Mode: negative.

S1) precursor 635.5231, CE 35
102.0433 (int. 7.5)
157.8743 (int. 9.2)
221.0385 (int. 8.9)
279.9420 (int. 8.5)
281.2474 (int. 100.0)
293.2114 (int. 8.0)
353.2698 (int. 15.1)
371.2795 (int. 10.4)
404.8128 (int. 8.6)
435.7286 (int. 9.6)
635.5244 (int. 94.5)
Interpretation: Tentative composition C39H71O6-. Confidence 0.77. tR 324 s.
Peaks:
  281.2474 = C18H33O2-
  293.2114 = C18H29O3-
  353.2698 = C21H37O4-
  371.2795 = C21H39O5-
  635.5244 = C39H71O6- (precursor)

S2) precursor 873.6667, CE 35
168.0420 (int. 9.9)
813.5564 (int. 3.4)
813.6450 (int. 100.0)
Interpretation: Probably SM 42:2;O3, C47H93N2O7P, as [M+HCOO]-. This scan alone may not settle the call. Confidence 0.77. tR 325 s.
Peaks:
  168.0420 = C4H11NO4P-
  813.6450 = C46H90N2O7P- (C2H4O2 lost)

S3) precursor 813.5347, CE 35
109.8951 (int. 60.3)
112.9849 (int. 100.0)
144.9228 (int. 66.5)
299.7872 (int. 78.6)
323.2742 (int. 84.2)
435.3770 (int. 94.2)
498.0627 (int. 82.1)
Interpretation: Tentative composition C41H79N2NaO10P-. This ion alone may not settle the call. Much of the strong signal is not assigned to this ion. tR 325 s.

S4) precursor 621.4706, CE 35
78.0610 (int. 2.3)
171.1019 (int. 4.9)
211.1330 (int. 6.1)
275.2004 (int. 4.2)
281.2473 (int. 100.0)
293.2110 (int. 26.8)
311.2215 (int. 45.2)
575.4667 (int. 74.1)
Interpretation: Tentative composition C37H65O7-. Confidence 0.85. tR 325 s.
Peaks:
  171.1019 = C9H15O3-
  211.1330 = C12H19O3-
  275.2004 = C18H27O2-
  281.2473 = C18H33O2-
  293.2110 = C18H29O3-
  311.2215 = C18H31O4-
  575.4667 = C36H63O5- (CH2O2 lost)

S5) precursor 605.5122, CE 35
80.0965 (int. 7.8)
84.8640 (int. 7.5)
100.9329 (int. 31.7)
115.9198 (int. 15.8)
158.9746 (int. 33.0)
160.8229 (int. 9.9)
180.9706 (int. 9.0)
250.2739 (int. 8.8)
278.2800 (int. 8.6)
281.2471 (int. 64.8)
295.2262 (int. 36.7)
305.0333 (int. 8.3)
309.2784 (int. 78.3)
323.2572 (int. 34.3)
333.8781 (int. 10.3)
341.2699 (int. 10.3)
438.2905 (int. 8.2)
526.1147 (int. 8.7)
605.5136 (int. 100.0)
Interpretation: Ranked ion formulas (unconfirmed): C38H69O5- (score 0.66, explains 42%); C33H69N2O7- (score 0.10, explains 41%). The first would be C38H70O5 as [M-H]-. Assuming C38H69O5-: main product ions: 341.2699 C20H37O4-, 323.2572 C20H35O3-, 309.2784 C20H37O2-, 295.2262 C18H31O3-, 281.2471 C18H33O2-. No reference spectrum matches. tR 326 s.

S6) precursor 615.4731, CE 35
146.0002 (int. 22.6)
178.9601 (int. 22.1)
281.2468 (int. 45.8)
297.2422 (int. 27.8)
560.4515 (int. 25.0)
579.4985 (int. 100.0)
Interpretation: Tentative composition C36H68ClO5-. This ion alone may not settle the call. Confidence 0.67. tR 326 s.
Peaks:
  281.2468 = C18H33O2-
  297.2422 = C18H33O3-
  579.4985 = C36H67O5- (HCl lost)

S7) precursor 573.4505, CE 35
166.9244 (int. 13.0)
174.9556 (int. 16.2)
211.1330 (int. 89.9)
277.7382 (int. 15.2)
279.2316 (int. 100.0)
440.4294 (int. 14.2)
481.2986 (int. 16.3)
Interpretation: Tentative composition C34H62NaO5-. This ion alone may not settle the call. Confidence 0.83. tR 326 s.
Peaks:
  211.1330 = C12H19O3-

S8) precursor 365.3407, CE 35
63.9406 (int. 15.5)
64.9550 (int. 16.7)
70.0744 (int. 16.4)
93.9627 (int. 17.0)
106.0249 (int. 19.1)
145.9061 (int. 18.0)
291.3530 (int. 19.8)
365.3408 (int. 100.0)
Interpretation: Tentative composition C24H45O2-. This ion alone may not settle the call. Much of the strong signal is not assigned to this ion. tR 327 s.

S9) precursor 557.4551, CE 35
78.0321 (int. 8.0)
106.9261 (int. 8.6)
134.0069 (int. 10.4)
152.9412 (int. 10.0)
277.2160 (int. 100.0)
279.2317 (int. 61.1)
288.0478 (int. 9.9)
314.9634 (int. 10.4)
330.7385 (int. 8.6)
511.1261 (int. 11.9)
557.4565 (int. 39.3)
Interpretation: Tentative composition C36H61O4-. Confidence 0.69. tR 327 s.
Peaks:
  277.2160 = C18H29O2-
  279.2317 = C18H31O2-
  557.4565 = C36H61O4- (precursor)

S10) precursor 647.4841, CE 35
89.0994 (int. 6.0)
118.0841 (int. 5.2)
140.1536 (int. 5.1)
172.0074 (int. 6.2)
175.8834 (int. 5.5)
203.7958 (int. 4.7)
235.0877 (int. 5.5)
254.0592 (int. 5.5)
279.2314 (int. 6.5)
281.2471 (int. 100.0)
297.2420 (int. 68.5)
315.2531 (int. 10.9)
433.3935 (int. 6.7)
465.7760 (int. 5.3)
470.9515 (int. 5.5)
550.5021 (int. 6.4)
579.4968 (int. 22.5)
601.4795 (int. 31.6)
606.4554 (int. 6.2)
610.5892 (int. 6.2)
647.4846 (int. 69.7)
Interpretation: Tentative composition C37H68NaO7-. This ion alone may not settle the call. Confidence 0.84. tR 328 s.
Peaks:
  315.2531 = C18H35O4-
  601.4795 = C36H66NaO5- (CH2O2 lost)
  647.4846 = C37H68NaO7- (precursor)

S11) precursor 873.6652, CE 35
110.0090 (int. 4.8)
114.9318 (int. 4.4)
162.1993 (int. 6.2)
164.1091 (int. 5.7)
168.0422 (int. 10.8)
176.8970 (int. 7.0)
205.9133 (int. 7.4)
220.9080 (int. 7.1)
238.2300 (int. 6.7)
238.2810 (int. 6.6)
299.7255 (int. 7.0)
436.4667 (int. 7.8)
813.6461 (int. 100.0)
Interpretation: Probably SM 42:2;O3, C47H93N2O7P, as [M+HCOO]-. This scan alone may not settle the call. Confidence 0.77. tR 328 s.
Peaks:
  110.0090 = CH4NO5-
  164.1091 = C10H14NO-
  168.0422 = C4H11NO4P-
  813.6461 = C46H90N2O7P- (C2H4O2 lost)

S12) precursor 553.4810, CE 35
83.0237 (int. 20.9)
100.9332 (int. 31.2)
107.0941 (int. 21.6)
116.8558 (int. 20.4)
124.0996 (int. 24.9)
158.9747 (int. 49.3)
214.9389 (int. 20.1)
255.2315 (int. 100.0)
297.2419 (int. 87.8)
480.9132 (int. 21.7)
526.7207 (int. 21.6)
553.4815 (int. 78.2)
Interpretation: Composition C34H65O5-; not identified further. This scan alone may not settle the call. tR 328 s.

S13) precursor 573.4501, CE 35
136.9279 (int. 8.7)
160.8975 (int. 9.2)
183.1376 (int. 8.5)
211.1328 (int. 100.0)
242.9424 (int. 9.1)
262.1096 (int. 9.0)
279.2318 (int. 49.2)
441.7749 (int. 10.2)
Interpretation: Tentative composition C34H62NaO5-. This ion alone may not settle the call. Confidence 0.85. tR 329 s.

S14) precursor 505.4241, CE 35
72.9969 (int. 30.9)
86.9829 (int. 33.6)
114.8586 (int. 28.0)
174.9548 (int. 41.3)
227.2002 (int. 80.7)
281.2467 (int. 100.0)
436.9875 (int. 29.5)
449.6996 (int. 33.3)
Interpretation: Tentative composition C32H57O4-. This scan alone may not settle the call. Much of the strong signal is not assigned to this ion. tR 330 s.

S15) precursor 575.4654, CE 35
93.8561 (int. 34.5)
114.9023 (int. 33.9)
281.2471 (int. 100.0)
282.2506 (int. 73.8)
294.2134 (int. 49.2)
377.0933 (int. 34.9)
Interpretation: Tentative composition C36H63O5-. This scan alone may not settle the call. Much of the strong signal is not assigned to this ion. tR 331 s.

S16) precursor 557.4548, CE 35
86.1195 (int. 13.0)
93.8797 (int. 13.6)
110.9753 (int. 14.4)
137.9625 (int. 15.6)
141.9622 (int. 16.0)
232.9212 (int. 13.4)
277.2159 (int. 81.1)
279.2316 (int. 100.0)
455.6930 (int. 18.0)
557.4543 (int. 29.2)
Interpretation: Tentative composition C36H61O4-. This scan alone may not settle the call. Confidence 0.88. tR 331 s.
Peaks:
  277.2159 = C18H29O2-
  279.2316 = C18H31O2-
  557.4543 = C36H61O4- (precursor)

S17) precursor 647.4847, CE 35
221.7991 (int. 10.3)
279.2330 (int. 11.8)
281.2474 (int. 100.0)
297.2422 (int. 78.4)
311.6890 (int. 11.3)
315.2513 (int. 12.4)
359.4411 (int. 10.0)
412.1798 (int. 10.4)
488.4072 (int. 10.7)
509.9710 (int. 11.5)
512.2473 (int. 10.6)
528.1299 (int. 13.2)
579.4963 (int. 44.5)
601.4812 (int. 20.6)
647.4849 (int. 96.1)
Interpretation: Neutral losses: CH2O2 to 601.4812. Ranked ion formulas (unconfirmed): C39H67O7- (score 0.40, explains 63%); C34H67N2O9- (score 0.30, explains 63%). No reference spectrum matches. tR 332 s.

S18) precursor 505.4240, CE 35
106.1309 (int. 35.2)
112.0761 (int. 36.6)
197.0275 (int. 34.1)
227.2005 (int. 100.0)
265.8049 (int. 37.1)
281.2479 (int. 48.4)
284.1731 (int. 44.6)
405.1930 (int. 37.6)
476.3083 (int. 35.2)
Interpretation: Tentative composition C32H57O4-. This scan alone may not settle the call. Much of the strong signal is not assigned to this ion. tR 333 s.

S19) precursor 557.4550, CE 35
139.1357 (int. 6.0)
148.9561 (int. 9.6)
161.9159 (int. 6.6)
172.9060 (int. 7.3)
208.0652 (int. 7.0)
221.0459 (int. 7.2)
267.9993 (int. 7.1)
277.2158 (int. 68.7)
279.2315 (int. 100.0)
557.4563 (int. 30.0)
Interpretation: Tentative composition C36H61O4-. This scan alone may not settle the call. Confidence 0.86. tR 334 s.
Peaks:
  277.2158 = C18H29O2-
  279.2315 = C18H31O2-
  557.4563 = C36H61O4- (precursor)

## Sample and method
Sample origin: Homo sapiens
Instrument: Obitrap ID-X Tribrid
Run details: material: tibial bone; clinical group: deceased body donor; method: HILIC, negative ESI, metabolomics; decomposition stage: Skeletonised; time: 872 days post-mortem
Title: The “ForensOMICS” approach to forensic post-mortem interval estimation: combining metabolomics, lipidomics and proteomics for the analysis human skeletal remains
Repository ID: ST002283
